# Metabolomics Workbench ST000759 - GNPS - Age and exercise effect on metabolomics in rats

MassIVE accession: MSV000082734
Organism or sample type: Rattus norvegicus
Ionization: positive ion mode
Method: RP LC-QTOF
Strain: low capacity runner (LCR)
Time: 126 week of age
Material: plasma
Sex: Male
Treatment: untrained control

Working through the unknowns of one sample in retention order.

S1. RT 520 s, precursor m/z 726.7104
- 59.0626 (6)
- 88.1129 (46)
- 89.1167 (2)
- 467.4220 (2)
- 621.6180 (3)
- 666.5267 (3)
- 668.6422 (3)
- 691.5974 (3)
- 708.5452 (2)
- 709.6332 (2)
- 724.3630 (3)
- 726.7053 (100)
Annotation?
Low-mass fragments fit 88.1129 C5H14N+. Formula candidates: C49H92NO2+, score 0.32.

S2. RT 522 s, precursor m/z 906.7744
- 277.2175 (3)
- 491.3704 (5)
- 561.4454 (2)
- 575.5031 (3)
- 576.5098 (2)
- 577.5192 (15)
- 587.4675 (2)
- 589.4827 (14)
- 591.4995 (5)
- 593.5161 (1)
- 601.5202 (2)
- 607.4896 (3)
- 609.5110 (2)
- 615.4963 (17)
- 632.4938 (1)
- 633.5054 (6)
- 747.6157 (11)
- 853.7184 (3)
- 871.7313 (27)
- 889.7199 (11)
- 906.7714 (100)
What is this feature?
The ion is C55H104NO8+.

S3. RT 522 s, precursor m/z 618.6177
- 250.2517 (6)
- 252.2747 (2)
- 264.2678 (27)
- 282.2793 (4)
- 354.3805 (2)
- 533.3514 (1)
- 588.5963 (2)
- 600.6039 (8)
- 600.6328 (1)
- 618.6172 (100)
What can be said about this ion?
The ion is C41H80NO2+. Class: Sphingolipids. This scan alone may not settle the call.
Assigned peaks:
618.6172 = C41H80NO2+ precursor
282.2793 = C18H36NO+
264.2678 = C18H34N+
250.2517 = C17H32N+

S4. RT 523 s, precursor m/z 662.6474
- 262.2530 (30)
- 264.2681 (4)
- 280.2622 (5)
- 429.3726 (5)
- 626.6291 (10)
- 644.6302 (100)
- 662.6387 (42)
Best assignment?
Ion formula probably C43H84NO3+. This scan alone may not settle the call.

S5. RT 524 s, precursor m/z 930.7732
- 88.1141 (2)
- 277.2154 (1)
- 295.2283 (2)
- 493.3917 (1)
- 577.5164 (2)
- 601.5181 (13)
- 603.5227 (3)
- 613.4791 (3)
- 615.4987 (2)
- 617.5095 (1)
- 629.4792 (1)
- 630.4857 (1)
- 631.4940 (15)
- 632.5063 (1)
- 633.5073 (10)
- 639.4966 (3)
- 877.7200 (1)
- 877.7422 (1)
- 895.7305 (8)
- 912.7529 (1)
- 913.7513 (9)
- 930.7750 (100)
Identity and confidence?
C57H104NO8+; most likely C57H100O8 as [M+NH4]+. No structure assigned. Class: Glycerolipids. This scan alone may not settle the call.
Assigned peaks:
930.7750 = C57H104NO8+ precursor
913.7513 = C57H101O8+ loss of NH3
633.5073 = C39H69O6+
631.4940 = C39H67O6+
629.4792 = C39H65O6+
615.4987 = C39H67O5+
601.5181 = C39H69O4+
577.5164 = C37H69O4+
295.2283 = C18H31O3+
277.2154 = C18H29O2+

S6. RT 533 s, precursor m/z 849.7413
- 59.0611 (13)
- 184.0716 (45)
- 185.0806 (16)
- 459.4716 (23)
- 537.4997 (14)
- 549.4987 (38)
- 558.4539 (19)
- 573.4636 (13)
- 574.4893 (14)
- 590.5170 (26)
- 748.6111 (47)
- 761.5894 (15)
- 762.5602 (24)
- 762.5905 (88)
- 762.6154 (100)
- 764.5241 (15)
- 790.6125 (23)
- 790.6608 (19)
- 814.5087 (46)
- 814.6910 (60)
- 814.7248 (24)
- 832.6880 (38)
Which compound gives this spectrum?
Ion formula probably C48H102N2O7P+.

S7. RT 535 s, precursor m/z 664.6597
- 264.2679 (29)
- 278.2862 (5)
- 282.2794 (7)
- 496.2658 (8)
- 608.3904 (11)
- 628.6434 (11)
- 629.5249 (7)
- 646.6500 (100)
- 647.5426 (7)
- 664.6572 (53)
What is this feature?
C43H86NO3+; most likely C43H85NO3 as [M+H]+. No structure assigned. Class: Sphingolipids. This scan alone may not settle the call.
Assigned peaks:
664.6572 = C43H86NO3+ precursor
646.6500 = C43H84NO2+ loss of H2O
628.6434 = C43H82NO+ loss of 2 H2O
282.2794 = C18H36NO+
278.2862 = C19H36N+
264.2679 = C18H34N+

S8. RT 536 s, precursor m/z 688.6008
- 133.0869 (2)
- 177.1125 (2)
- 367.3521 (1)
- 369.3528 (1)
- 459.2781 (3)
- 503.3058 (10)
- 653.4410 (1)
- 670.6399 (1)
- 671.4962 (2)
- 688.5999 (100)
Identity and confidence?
The ion is C42H83KNO3+. Another ion of the same compound would help confirm this.

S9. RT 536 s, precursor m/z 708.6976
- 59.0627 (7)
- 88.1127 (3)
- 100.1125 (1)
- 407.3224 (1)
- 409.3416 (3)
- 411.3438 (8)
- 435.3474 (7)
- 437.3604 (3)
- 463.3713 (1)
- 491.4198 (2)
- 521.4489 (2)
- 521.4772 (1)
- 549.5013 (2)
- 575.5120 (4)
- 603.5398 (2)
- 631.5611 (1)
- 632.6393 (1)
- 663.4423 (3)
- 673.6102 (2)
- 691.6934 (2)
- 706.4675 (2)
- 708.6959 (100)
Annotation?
Low-mass fragments fit 100.1125 C6H14N+, 88.1127 C5H14N+.

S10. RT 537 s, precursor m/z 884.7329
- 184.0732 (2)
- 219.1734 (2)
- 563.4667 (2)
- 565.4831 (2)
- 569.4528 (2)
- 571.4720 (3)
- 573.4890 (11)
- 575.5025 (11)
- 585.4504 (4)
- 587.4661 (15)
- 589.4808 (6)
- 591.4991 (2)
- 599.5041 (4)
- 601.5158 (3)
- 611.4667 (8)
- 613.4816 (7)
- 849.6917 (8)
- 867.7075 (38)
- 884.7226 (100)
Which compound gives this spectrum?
C55H98NO7+; most likely C55H94O7 as [M+NH4]+. No structure assigned.
Assigned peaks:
867.7075 = C55H95O7+ loss of NH3
613.4816 = C39H65O5+
611.4667 = C39H63O5+
599.5041 = C39H67O4+
591.4991 = C37H67O5+
589.4808 = C37H65O5+
587.4661 = C37H63O5+
585.4504 = C37H61O5+
575.5025 = C37H67O4+
573.4890 = C37H65O4+
571.4720 = C37H63O4+
565.4831 = C35H65O5+
563.4667 = C35H63O5+
219.1734 = C15H23O+

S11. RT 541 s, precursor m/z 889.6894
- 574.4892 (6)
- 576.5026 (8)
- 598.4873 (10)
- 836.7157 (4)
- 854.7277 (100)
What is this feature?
The ion is C55H94NaO7+. Another ion of the same compound would help confirm this. Some main peaks are unassigned, so the spectrum may be mixed.

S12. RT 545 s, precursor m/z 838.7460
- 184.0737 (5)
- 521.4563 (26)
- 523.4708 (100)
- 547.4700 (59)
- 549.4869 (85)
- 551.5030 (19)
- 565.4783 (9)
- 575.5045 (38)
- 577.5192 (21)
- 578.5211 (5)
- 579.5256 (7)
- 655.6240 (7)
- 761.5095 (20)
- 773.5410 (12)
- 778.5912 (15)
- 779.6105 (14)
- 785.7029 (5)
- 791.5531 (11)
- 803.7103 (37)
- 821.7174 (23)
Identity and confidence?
C51H100NO7+; most likely C51H96O7 as [M+NH4]+. No structure assigned.
Assigned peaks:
803.7103 = C51H95O6+ loss of H2O + NH3
785.7029 = C51H93O5+ loss of 2 H2O + NH3
655.6240 = C41H83O5+
577.5192 = C37H69O4+
551.5030 = C35H67O4+
549.4869 = C35H65O4+
523.4708 = C33H63O4+
521.4563 = C33H61O4+

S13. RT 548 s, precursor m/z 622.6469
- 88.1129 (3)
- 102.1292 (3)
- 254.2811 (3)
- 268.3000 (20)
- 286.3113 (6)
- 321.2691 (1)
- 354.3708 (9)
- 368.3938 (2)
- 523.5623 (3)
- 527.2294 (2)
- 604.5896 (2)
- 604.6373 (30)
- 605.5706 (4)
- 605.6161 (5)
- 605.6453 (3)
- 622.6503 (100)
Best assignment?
Mass differences fit H2O to 604.6373. Low-mass fragments fit 88.1129 C5H14N+.

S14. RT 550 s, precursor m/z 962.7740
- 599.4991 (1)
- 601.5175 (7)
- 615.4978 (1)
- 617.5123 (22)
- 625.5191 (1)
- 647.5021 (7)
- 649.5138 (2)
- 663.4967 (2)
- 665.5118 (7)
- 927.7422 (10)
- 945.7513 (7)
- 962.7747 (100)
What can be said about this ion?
Ion formula probably C59H105NNaO7+. Another ion of the same compound would help confirm this.
Assigned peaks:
962.7747 = C59H105NNaO7+ precursor
945.7513 = C59H102NaO7+ loss of NH3
663.4967 = C41H68NaO5+
649.5138 = C41H70NaO4+
647.5021 = C41H68NaO4+
599.4991 = C37H68NaO4+

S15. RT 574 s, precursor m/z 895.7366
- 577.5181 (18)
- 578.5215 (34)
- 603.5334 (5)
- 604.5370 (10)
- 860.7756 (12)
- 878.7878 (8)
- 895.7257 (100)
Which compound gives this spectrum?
The ion is C55H100NaO7+. Another ion of the same compound would help confirm this.

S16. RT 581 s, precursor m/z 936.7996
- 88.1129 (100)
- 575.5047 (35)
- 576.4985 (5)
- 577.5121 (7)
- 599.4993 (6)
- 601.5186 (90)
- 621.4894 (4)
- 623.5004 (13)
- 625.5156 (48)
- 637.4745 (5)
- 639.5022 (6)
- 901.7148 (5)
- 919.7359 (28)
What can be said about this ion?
Ion formula probably C60H106NO6+. This scan alone may not settle the call.
Assigned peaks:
639.5022 = C41H67O5+
623.5004 = C41H67O4+
621.4894 = C41H65O4+
601.5186 = C39H69O4+
576.4985 = C36H66NO4+
575.5047 = C37H67O4+

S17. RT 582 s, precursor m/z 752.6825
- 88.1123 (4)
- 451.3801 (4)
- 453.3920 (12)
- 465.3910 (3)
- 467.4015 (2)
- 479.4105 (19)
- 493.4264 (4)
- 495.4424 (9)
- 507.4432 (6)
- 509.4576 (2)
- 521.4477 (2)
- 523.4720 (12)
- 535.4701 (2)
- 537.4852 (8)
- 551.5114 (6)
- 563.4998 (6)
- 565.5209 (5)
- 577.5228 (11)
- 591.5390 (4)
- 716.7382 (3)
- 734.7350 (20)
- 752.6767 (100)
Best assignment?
Ion formula probably C46H90NO6+.
Assigned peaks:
752.6767 = C46H90NO6+ precursor
591.5390 = C38H71O4+
577.5228 = C37H69O4+
565.5209 = C36H69O4+
537.4852 = C34H65O4+
535.4701 = C34H63O4+
523.4720 = C33H63O4+
521.4477 = C32H59NO4+•
509.4576 = C32H61O4+
507.4432 = C32H59O4+
495.4424 = C31H59O4+
493.4264 = C31H57O4+
479.4105 = C30H55O4+
453.3920 = C28H53O4+
451.3801 = C28H51O4+

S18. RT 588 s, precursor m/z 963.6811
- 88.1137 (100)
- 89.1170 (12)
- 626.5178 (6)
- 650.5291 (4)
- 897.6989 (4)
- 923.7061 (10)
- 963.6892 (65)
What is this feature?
Ion formula probably C61H96KO6+. Another ion of the same compound would help confirm this.

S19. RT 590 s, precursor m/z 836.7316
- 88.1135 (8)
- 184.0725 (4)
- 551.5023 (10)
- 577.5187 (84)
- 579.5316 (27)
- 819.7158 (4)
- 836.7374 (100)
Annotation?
Ion formula probably C51H98NO7+.
Assigned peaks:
836.7374 = C51H98NO7+ precursor
577.5187 = C37H69O4+
551.5023 = C35H67O4+

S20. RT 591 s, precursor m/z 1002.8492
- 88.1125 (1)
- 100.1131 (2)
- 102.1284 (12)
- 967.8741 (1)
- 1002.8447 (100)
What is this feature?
Ion formula probably C65H112NO6+.

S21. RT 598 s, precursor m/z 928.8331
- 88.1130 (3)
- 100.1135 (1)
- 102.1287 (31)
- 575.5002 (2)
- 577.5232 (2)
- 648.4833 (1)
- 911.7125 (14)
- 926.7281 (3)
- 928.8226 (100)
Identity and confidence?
Low-mass fragments fit 102.1287 C6H16N+, 88.1130 C5H14N+.

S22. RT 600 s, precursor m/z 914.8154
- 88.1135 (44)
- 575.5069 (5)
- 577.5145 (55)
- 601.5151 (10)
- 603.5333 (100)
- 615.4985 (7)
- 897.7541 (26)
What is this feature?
Ion formula probably C58H108NO6+. The call may need more than this one scan.
